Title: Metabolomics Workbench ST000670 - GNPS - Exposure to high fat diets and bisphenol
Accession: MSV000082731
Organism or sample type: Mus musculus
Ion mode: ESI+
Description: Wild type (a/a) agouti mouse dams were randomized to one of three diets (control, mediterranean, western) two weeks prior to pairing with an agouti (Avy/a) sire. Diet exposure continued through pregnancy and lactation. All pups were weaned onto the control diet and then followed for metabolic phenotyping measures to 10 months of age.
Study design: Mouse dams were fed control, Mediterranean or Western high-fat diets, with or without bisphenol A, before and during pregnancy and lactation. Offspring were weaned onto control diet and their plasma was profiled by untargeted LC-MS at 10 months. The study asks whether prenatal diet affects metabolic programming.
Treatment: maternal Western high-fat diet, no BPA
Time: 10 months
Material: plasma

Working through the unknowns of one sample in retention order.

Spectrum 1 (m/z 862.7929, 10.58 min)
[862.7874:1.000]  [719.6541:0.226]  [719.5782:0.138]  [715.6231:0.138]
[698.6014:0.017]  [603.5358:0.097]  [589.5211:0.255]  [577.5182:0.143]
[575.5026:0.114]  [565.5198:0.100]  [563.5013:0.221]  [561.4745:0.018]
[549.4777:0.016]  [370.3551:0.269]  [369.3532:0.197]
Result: Ion formula C54H104NO6+; adduct and structure open.
Peaks:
- 862.7874: C54H104NO6+ (precursor)
- 719.6541: C46H87O5+
- 603.5358: C39H71O4+
- 589.5211: C38H69O4+
- 577.5182: C37H69O4+
- 575.5026: C37H67O4+
- 565.5198: C36H69O4+
- 563.5013: C36H67O4+
- 369.3532: C27H45+

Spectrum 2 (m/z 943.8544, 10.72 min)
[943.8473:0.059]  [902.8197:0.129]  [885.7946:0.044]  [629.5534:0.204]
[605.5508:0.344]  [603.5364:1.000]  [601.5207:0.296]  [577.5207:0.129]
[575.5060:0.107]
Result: Best ion formula, uncertain: C59H111N2O6+. Another ion of the same compound would help confirm this.
Peaks:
- 943.8473: C59H111N2O6+ (precursor)
- 902.8197: C57H108NO6+ loss of C2H3N
- 629.5534: C41H73O4+
- 603.5364: C39H71O4+
- 601.5207: C39H69O4+
- 577.5207: C37H69O4+
- 575.5060: C37H67O4+

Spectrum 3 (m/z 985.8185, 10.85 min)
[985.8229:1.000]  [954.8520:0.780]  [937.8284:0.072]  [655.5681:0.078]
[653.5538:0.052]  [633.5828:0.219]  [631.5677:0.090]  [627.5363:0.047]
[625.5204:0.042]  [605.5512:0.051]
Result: Best ion formula, uncertain: C63H110NaO6+. Another ion of the same compound would help confirm this.
